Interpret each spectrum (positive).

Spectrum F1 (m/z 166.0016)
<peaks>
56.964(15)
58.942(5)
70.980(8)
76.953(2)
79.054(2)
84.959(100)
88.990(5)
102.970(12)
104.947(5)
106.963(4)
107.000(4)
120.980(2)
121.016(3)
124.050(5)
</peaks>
Reads as inorganic or metal-containing ion. Estimated probability 0.80. RT 10.2 min.

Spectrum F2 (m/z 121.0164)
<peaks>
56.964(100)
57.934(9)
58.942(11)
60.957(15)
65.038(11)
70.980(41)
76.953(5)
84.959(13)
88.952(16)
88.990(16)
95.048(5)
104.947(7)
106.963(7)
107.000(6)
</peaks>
Reads as calcium adduct ion (CaC2H9O3+). Estimated probability 0.84. RT 9.9 min.

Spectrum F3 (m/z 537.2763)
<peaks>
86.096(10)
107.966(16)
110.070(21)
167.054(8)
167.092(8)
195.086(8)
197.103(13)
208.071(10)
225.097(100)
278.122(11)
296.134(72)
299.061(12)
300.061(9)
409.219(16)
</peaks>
Low-mass fragments fit 110.070 C5H8N3+, 86.096 C5H12N+. Commonly read as 110.070 (histidine immonium), though other structures fit. RT 9.9 min.

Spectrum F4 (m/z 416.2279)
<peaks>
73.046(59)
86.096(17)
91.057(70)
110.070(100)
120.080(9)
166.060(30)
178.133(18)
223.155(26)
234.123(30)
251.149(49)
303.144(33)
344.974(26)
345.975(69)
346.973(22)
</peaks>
Tentatively CCC(C)C(N)C(=O)NC(Cc1cnc[nH]1)C(=O)NC(Cc1ccccc1)C(=O)O or a related isomer (C21H29N5O4, [M+H]+). Class: Polypeptides. Estimated probability 0.52. RT 10.1 min.
Assigned peaks: m/z 303.144 C15H19N4O3+; m/z 251.149 C12H19N4O2+; m/z 234.123 C12H16N3O2+; m/z 223.155 C11H19N4O+; m/z 178.133 C10H16N3+; m/z 166.060 C7H8N3O2+; m/z 120.080 C8H10N+; m/z 110.070 C5H8N3+; m/z 86.096 C5H12N+

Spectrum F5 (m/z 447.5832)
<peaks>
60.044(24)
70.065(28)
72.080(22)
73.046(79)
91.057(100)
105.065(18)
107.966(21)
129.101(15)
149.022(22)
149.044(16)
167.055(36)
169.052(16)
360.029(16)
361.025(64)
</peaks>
Low-mass fragments fit 167.055 C6H7N4O2+, 149.044 C5H9O5+, 129.101 C6H13N2O+, 105.065 C3H9N2O2+, 72.080 C4H10N+, 70.065 C4H8N+, 60.044 C2H6NO+. Commonly read as 70.065 (proline immonium), though other structures fit. RT 9.7 min.

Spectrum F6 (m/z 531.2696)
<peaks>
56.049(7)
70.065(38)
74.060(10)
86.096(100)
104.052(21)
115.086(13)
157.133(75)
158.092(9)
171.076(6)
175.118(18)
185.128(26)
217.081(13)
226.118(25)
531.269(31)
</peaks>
Low-mass fragments fit 158.092 C6H12N3O2+, 157.133 C8H17N2O+, 115.086 C5H11N2O+, 86.096 C5H12N+, 74.060 C3H8NO+, 70.065 C4H8N+, 56.049 C3H6N+. Commonly read as 86.096 (leucine or isoleucine immonium), 70.065 (proline immonium), though other structures fit. RT 10.0 min.

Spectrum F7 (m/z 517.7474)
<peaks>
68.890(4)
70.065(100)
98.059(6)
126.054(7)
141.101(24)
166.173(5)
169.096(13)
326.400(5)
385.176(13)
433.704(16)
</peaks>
Low-mass fragments fit 169.096 C8H13N2O2+, 141.101 C7H13N2O+, 126.054 C6H8NO2+, 98.059 C5H8NO+, 70.065 C4H8N+. Commonly read as 70.065 (proline immonium), though other structures fit. RT 9.9 min.

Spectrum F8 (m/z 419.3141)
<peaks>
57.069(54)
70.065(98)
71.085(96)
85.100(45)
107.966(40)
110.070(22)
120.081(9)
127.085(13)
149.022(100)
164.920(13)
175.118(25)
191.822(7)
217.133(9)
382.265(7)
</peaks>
Low-mass fragments fit 127.085 C6H11N2O+, 110.070 C5H8N3+, 85.100 C6H13+, 71.085 C5H11+, 70.065 C4H8N+, 57.069 C4H9+. Commonly read as 110.070 (histidine immonium), 70.065 (proline immonium), though other structures fit. RT 9.8 min.

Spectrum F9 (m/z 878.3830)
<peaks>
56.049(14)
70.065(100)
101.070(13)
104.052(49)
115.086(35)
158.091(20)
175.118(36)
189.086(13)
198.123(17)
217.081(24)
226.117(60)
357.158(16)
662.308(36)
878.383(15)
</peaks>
Low-mass fragments fit 158.091 C6H12N3O2+, 115.086 C5H11N2O+, 101.070 C4H9N2O+, 70.065 C4H8N+, 56.049 C3H6N+. Commonly read as 70.065 (proline immonium), though other structures fit. RT 10.0 min.

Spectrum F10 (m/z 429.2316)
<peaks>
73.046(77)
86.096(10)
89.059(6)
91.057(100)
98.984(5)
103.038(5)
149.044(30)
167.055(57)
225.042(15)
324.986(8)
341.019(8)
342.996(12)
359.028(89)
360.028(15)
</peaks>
Reads as siloxane background ion. Estimated probability 0.95. RT 9.8 min.

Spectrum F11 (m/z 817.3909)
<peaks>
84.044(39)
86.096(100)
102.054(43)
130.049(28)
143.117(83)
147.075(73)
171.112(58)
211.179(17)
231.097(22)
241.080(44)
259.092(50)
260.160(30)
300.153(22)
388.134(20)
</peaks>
Low-mass fragments fit 171.112 C8H15N2O2+, 147.075 C5H11N2O3+, 143.117 C7H15N2O+, 130.049 C5H8NO3+, 102.054 C4H8NO2+, 86.096 C5H12N+, 84.044 C4H6NO+. Commonly read as 86.096 (leucine or isoleucine immonium), 84.044 (glutamate or glutamine fragment), though other structures fit. RT 9.8 min.

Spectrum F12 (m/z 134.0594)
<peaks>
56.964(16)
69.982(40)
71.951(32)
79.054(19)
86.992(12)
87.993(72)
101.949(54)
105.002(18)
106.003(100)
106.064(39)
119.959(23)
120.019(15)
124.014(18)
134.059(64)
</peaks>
Composition C8H8NO+; not identified further. Another ion of the same compound would help confirm this. Some main peaks are unassigned, so the spectrum may be mixed. RT 9.7 min.

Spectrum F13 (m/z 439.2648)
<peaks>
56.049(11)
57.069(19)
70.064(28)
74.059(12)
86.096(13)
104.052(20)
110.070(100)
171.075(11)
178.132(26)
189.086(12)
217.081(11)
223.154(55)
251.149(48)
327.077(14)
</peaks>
Ion C20H35N6O5+, likely [M+H]+ of C20H34N6O5; structure open. Class: Polypeptides. A better scan would help confirm this. Estimated probability 0.90. RT 10.0 min.
Assigned peaks: m/z 251.149 C12H19N4O2+; m/z 223.154 C11H19N4O+; m/z 178.132 C10H16N3+; m/z 171.075 C7H11N2O3+; m/z 110.070 C5H8N3+; m/z 86.096 C5H12N+; m/z 74.059 C3H8NO+; m/z 70.064 C4H8N+; m/z 57.069 C4H9+; m/z 56.049 C3H6N+

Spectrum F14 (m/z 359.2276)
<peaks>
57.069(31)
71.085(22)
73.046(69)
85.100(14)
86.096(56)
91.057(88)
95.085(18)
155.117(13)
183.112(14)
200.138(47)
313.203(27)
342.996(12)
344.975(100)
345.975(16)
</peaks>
Low-mass fragments fit 155.117 C8H15N2O+, 95.085 C7H11+, 86.096 C5H12N+, 85.100 C6H13+, 71.085 C5H11+, 57.069 C4H9+. Commonly read as 86.096 (leucine or isoleucine immonium), though other structures fit. RT 10.2 min.

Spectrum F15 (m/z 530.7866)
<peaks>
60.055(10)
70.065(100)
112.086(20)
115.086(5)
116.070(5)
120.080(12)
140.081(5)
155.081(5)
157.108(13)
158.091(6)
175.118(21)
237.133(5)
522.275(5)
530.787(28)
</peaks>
Low-mass fragments fit 158.091 C6H12N3O2+, 157.108 C6H13N4O+, 155.081 C7H11N2O2+, 120.080 C8H10N+, 115.086 C5H11N2O+, 112.086 C5H10N3+, 70.065 C4H8N+. Commonly read as 70.065 (proline immonium), though other structures fit. RT 10.1 min.

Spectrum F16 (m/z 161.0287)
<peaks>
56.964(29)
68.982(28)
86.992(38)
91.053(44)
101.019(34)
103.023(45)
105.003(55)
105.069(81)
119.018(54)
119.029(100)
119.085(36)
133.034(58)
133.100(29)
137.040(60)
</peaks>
Neutral losses: CO to 133.034, C2H2O to 119.018. RT 10.0 min.

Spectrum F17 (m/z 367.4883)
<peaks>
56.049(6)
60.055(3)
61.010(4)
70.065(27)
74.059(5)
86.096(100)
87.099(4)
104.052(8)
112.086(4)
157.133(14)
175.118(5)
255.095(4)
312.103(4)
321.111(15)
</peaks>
Low-mass fragments fit 157.133 C8H17N2O+, 86.096 C5H12N+, 70.065 C4H8N+, 56.049 C3H6N+. Commonly read as 86.096 (leucine or isoleucine immonium), 70.065 (proline immonium), though other structures fit. RT 10.0 min.

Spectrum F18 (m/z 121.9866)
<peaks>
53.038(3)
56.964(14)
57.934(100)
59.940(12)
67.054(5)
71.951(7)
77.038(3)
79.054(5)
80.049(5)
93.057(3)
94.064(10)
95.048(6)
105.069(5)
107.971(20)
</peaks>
Unknown. RT 9.7 min.

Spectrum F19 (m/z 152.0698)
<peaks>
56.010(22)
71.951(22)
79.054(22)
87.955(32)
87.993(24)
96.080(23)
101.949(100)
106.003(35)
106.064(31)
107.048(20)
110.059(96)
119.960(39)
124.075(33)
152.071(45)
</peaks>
Neutral losses: CO to 124.075, C2H2O to 110.059, CH3NO to 107.048, CH2O2 to 106.064. Low-mass fragments fit 124.075 C7H10NO+, 110.059 C6H8NO+, 107.048 C7H7O+, 106.064 C7H8N+, 96.080 C6H10N+, 79.054 C6H7+. RT 10.1 min.

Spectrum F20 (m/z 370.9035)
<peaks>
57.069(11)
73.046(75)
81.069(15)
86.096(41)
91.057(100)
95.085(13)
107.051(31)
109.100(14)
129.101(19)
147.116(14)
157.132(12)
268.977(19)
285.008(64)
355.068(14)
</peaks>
Low-mass fragments fit 157.132 C8H17N2O+, 147.116 C11H15+, 129.101 C6H13N2O+, 109.100 C8H13+, 95.085 C7H11+, 86.096 C5H12N+, 81.069 C6H9+, 57.069 C4H9+. Commonly read as 86.096 (leucine or isoleucine immonium), though other structures fit. RT 10.0 min.

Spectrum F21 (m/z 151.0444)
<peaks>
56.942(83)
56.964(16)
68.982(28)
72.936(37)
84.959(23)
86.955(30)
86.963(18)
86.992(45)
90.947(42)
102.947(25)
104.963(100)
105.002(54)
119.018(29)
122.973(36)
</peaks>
Neutral losses: CH4O to 119.018, C2H6O to 105.002. RT 9.9 min.

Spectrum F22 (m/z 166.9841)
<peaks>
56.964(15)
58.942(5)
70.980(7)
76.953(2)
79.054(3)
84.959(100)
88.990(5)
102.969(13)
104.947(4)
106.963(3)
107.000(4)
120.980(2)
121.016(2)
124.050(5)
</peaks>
Reads as inorganic or metal-containing ion. Estimated probability 0.80. RT 9.7 min.

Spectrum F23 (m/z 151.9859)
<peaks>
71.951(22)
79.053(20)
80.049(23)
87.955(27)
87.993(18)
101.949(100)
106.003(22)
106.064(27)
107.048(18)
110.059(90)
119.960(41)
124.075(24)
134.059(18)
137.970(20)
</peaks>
Neutral losses: CH4O to 119.960. RT 9.7 min.

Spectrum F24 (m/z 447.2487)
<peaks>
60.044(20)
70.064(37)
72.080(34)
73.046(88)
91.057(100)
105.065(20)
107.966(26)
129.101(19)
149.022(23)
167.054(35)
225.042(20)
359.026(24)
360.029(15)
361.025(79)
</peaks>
Low-mass fragments fit 129.101 C6H13N2O+, 105.065 C3H9N2O2+, 72.080 C4H10N+, 70.064 C4H8N+, 60.044 C2H6NO+. Commonly read as 70.064 (proline immonium), though other structures fit. RT 9.8 min.

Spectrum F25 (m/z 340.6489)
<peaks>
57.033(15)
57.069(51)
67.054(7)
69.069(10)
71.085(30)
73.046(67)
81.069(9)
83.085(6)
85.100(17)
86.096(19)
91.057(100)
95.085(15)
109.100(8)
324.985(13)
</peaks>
Low-mass fragments fit 109.100 C8H13+, 95.085 C7H11+, 86.096 C5H12N+, 85.100 C6H13+, 83.085 C6H11+, 81.069 C6H9+, 71.085 C5H11+, 69.069 C5H9+, 67.054 C5H7+, 57.069 C4H9+, 57.033 C3H5O+. Commonly read as 86.096 (leucine or isoleucine immonium), though other structures fit. RT 10.0 min.

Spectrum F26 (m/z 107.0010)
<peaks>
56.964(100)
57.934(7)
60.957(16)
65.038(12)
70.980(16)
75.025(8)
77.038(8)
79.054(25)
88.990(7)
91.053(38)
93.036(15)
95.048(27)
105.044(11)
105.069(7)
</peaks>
Neutral losses: 2 H2O to 70.980. RT 9.7 min.

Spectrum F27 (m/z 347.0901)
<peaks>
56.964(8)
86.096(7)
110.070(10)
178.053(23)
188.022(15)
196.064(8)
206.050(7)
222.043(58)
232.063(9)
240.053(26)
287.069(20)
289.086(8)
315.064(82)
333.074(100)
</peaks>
Reads as metal adduct ion. Estimated probability 0.51. RT 9.9 min.

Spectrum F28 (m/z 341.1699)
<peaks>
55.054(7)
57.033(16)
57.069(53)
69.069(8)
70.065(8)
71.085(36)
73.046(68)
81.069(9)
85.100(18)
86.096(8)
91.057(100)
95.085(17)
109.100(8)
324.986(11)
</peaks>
Low-mass fragments fit 109.100 C8H13+, 95.085 C7H11+, 86.096 C5H12N+, 85.100 C6H13+, 81.069 C6H9+, 71.085 C5H11+, 70.065 C4H8N+, 69.069 C5H9+, 57.069 C4H9+, 57.033 C3H5O+, 55.054 C4H7+. RT 9.8 min.

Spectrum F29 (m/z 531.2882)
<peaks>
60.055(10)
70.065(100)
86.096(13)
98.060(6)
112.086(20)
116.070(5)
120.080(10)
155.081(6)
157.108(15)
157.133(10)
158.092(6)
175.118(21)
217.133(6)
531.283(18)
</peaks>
Low-mass fragments fit 158.092 C6H12N3O2+, 157.133 C8H17N2O+, 157.108 C6H13N4O+, 155.081 C7H11N2O2+, 120.080 C8H10N+, 112.086 C5H10N3+, 98.060 C5H8NO+, 86.096 C5H12N+, 70.065 C4H8N+. Commonly read as 70.065 (proline immonium), though other structures fit. RT 10.1 min.

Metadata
Species: Homo sapiens
Instrument: Orbitrap Fusion Lumos
Group: suite 3 material B
Material: plasma (NIST RM 8231 suite)
Extract: cold ethanol protein precipitation
Method: C18 HSS T3, positive mode
Data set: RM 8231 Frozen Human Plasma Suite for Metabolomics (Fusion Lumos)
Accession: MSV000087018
